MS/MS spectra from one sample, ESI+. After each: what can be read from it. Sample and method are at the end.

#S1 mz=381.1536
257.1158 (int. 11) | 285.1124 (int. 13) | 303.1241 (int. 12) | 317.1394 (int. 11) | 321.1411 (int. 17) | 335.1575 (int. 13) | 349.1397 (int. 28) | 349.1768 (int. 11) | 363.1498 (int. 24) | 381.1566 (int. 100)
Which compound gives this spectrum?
Formula: undetermined. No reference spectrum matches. Observed at 274 s.

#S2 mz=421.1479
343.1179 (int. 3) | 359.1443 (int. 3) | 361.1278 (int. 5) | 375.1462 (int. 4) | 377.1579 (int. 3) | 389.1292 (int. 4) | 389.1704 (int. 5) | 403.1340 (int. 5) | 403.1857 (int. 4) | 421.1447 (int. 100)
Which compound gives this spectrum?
Precursor loses CO2 to 377.1579. Formula: undetermined. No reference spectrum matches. Observed at 300 s.

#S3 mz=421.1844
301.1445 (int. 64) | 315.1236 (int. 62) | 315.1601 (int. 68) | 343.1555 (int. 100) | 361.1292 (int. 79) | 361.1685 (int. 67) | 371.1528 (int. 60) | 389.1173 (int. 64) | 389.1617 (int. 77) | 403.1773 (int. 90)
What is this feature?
Ion formula C22H29O8+; adduct and structure open. This scan alone may not settle the call. Observed at 350 s.

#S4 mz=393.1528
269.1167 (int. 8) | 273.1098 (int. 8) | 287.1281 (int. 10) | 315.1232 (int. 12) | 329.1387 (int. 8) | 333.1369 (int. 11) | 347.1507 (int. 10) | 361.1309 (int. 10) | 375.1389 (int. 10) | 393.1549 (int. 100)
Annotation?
Ion formula C20H25O8+; adduct and structure open. This scan alone may not settle the call. Observed at 335 s.

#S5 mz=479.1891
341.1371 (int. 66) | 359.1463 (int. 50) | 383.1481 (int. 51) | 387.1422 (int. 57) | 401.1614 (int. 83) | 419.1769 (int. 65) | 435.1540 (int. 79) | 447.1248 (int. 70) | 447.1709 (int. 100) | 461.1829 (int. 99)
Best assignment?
Best ion formula, uncertain: C24H31O10+. This scan alone may not settle the call. Observed at 346 s.

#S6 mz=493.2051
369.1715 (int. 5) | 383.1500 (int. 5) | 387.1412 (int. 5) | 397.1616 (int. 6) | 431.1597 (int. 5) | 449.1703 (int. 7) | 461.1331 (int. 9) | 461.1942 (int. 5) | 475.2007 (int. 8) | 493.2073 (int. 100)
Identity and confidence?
Best ion formula, uncertain: C25H33O10+. This scan alone may not settle the call. Observed at 370 s.

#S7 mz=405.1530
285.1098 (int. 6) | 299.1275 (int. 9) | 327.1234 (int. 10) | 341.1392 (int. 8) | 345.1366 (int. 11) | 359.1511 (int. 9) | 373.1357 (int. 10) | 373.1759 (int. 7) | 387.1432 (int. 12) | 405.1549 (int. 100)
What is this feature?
Best ion formula, uncertain: C21H25O8+. Observed at 300 s.

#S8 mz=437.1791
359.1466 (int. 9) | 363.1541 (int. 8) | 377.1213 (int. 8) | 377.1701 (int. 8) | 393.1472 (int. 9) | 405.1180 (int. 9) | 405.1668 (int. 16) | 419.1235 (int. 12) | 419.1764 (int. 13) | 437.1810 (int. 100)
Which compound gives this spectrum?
Best ion formula, uncertain: C22H29O9+. This scan alone may not settle the call. Observed at 309 s.

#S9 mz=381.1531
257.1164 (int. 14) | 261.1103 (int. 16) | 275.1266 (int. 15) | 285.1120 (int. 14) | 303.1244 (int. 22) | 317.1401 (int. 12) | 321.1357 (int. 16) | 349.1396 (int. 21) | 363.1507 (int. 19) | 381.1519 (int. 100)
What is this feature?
C19H25O8+; most likely C19H24O8 as [M+H]+. No structure assigned. Observed at 302 s.

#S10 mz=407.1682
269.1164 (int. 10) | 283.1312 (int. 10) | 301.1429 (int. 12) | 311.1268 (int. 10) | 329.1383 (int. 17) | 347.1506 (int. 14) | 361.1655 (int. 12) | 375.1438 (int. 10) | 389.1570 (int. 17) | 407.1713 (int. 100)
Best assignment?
Precursor loses H2O to 389.1570. Formula: undetermined. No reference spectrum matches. Observed at 336 s.

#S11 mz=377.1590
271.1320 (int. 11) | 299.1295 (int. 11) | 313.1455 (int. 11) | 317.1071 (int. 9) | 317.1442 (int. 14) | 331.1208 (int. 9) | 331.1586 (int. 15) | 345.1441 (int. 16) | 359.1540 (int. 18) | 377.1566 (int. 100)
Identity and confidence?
Ion formula C20H25O7+; adduct and structure open. This scan alone may not settle the call. Observed at 295 s.

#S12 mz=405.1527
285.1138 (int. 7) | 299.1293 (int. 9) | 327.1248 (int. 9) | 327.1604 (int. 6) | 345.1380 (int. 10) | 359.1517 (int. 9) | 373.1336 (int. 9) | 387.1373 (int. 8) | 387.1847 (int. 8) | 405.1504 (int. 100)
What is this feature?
Ion formula C21H25O8+; adduct and structure open. This scan alone may not settle the call. Observed at 332 s.

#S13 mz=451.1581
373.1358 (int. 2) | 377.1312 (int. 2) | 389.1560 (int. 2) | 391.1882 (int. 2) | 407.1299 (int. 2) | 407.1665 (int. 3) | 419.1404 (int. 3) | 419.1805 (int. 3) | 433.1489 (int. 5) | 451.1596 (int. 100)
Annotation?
Ion formula C22H27O10+; adduct and structure open. This scan alone may not settle the call. Observed at 283 s.

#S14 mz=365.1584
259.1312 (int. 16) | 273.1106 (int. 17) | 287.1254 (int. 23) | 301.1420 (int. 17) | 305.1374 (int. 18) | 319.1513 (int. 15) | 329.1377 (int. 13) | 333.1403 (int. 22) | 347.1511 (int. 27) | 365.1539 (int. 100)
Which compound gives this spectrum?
Precursor loses 2 H2O to 329.1377, CH2O2 to 319.1513, C2H4O2 to 305.1374, CH2O2 + H2O to 301.1420. Formula: undetermined. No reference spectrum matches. Observed at 298 s.

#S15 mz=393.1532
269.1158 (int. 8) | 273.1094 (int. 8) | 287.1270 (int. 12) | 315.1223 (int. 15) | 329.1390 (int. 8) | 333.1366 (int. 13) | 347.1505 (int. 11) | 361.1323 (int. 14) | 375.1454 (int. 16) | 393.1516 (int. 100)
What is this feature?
C20H25O8+; most likely C20H24O8 as [M+H]+. No structure assigned. Confidence 0.85. Observed at 310 s.
Peaks: m/z 393.1516 precursor; m/z 315.1223 C18H19O5+ (loss of C2H6O3); m/z 287.1270 C17H19O4+; m/z 269.1158 C17H17O3+

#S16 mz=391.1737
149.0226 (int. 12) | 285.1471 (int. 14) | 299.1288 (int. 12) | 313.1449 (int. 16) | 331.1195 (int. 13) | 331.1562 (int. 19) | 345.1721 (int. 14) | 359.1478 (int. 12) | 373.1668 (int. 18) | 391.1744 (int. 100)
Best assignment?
C21H27O7+; most likely C21H26O7 as [M+H]+. No structure assigned. Observed at 356 s.

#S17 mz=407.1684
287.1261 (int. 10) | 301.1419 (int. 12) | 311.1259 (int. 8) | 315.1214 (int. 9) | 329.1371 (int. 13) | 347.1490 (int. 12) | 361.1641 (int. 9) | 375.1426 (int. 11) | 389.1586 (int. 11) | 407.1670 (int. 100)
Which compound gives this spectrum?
C21H27O8+; most likely C21H26O8 as [M+H]+. No structure assigned. Confidence 0.86. Observed at 361 s.
Peaks: m/z 407.1670 precursor; m/z 389.1586 C21H25O7+ (loss of H2O); m/z 375.1426 C20H23O7+ (loss of CH4O); m/z 361.1641 C20H25O6+ (loss of CH2O2); m/z 329.1371 C19H21O5+ (loss of C2H6O3); m/z 315.1214 C18H19O5+ (loss of C3H8O3); m/z 311.1259 C19H19O4+ (loss of C2H8O4); m/z 301.1419 C18H21O4+; m/z 287.1261 C17H19O4+

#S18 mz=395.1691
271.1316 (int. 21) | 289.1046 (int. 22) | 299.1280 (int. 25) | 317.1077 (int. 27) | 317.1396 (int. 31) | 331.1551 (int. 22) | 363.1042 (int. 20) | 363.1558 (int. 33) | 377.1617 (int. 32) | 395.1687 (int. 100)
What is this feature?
Best ion formula, uncertain: C20H27O8+. This scan alone may not settle the call. Observed at 299 s.

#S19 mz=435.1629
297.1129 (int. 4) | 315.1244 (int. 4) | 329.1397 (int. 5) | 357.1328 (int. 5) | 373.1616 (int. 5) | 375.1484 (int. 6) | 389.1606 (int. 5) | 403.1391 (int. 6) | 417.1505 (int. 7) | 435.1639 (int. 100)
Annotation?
Best ion formula, uncertain: C22H27O9+. Observed at 328 s.

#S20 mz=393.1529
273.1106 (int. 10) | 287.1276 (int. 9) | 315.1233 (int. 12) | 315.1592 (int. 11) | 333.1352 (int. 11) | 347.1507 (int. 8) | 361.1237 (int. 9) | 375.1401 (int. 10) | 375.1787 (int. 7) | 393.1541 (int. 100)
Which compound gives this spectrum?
Best ion formula, uncertain: C20H25O8+. This scan alone may not settle the call. Observed at 360 s.

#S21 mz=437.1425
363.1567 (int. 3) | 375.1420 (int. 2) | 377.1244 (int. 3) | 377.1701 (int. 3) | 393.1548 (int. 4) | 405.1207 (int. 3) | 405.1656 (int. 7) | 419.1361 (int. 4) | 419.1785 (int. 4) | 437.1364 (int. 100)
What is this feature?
Formula: undetermined. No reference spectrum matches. Observed at 268 s.

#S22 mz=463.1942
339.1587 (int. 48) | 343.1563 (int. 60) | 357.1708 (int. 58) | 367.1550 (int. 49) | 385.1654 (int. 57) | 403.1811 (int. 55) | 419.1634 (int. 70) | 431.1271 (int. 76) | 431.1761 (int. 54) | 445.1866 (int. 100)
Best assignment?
Best ion formula, uncertain: C24H31O9+. This scan alone may not settle the call. Observed at 363 s.

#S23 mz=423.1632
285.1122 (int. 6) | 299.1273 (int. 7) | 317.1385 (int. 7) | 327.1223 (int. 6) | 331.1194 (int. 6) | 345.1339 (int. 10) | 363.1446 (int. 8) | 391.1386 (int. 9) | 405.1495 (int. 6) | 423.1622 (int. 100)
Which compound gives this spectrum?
C21H27O9+; most likely C21H26O9 as [M+H]+. No structure assigned. Confidence 0.79. Observed at 357 s.
Peaks: m/z 423.1622 precursor; m/z 391.1386 C20H23O8+ (loss of CH4O); m/z 327.1223 C19H19O5+ (loss of C2H8O4); m/z 299.1273 C18H19O4+
Possible structures for C21H26O9 [M+H]+ (probability): COC(=O)CC1OC(=O)C=C2C1C(O)C1OC(=O)C3(C)C1C2(C)C(O)C1(C)OC13C (0.07); COC1C(=O)OC2OC34C(=O)OC5CC(C(C)(C)C)C21C53CC1OC(=O)C(C)C14O (0.03); something else (0.90)

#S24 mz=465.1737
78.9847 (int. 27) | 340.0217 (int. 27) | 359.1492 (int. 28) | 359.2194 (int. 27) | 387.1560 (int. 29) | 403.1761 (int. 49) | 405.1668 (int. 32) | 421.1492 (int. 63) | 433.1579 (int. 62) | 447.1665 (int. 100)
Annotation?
Best ion formula, uncertain: C23H29O10+. This scan alone may not settle the call. Observed at 286 s.

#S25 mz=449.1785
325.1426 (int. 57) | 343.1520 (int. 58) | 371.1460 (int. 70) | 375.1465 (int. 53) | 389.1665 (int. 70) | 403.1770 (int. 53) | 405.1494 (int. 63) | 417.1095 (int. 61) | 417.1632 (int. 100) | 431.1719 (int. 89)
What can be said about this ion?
Best ion formula, uncertain: C23H29O9+. This scan alone may not settle the call. Observed at 316 s.

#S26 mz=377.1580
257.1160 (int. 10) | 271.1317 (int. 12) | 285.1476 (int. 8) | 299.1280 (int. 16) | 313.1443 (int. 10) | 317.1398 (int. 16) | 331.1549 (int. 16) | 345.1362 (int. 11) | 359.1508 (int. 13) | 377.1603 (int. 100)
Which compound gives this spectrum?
Formula: undetermined. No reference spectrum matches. Observed at 347 s.

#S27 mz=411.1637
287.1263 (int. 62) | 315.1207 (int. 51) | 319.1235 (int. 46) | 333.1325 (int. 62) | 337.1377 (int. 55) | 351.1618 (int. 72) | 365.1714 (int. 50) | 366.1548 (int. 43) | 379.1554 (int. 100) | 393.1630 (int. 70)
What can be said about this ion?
Formula: undetermined. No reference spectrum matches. Observed at 291 s.

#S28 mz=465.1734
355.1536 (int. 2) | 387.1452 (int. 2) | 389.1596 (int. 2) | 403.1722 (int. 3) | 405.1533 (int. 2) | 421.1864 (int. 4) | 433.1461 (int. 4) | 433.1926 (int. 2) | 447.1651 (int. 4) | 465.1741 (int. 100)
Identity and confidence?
Best ion formula, uncertain: C23H29O10+. This scan alone may not settle the call. Confidence 0.87. Observed at 349 s.
Peaks: m/z 465.1741 precursor; m/z 433.1461 C22H25O9+ (loss of CH4O); m/z 405.1533 C21H25O8+ (loss of C2H4O2); m/z 403.1722 C22H27O7+ (loss of CH2O3); m/z 355.1536 C21H23O5+

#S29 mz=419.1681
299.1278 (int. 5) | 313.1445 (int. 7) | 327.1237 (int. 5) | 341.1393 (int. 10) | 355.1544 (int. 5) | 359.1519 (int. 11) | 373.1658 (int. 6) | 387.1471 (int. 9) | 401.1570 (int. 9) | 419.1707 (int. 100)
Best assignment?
Best ion formula, uncertain: C22H27O8+. Observed at 335 s.

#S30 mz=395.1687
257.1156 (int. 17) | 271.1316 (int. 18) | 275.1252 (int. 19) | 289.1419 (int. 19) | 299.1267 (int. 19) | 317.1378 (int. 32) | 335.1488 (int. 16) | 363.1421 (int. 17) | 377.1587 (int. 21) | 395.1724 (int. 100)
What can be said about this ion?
Precursor loses CH4O to 363.1421. Ranked ion formulas (unconfirmed): C20H27O8+ (81% of fragment height). Top candidate: [M+H]+ of C20H26O8. Under C20H27O8+: peaks explained: 377.1587 C20H25O7+, 363.1421 C19H23O7+, 335.1488 C18H23O6+, 317.1378 C18H21O5+, 299.1267 C18H19O4+, 289.1419 C17H21O4+, 271.1316 C17H19O3+, 257.1156 C16H17O3+. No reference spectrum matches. Observed at 339 s.

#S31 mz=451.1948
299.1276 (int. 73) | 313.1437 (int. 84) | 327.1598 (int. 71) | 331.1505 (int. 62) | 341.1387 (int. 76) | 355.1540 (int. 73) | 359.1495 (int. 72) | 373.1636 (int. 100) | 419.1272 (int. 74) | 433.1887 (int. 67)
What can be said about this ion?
Best ion formula, uncertain: C23H31O9+. This scan alone may not settle the call. Observed at 370 s.

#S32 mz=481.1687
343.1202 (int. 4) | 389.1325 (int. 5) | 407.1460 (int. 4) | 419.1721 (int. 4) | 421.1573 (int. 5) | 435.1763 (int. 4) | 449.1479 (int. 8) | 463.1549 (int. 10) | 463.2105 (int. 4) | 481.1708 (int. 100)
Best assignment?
Formula: undetermined. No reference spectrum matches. Observed at 295 s.

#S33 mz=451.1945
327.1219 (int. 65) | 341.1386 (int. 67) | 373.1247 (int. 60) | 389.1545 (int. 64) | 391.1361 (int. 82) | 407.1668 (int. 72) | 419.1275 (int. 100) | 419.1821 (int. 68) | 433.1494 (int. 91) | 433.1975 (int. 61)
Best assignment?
Best ion formula, uncertain: C23H31O9+. Observed at 335 s.

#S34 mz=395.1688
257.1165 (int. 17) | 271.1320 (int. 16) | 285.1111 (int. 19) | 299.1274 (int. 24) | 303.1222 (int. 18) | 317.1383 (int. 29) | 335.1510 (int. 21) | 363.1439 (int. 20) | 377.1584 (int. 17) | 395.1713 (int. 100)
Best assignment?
Precursor loses H2O to 377.1584. Formula: undetermined. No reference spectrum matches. Observed at 368 s.

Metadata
Source given for the study: environmental samples
Acquired on: Q Exactive
Study design: Deep (>500 m) Pacific Ocean seawater samples from several sites were analysed for refractory dissolved organic matter by untargeted mass spectrometry. The design is descriptive across sampling sites, with blanks and standards as controls.
Material: deep seawater dissolved organic matter
Setting: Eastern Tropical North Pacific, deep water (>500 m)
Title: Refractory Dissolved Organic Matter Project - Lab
Tags: dissolved organic matter
Accession: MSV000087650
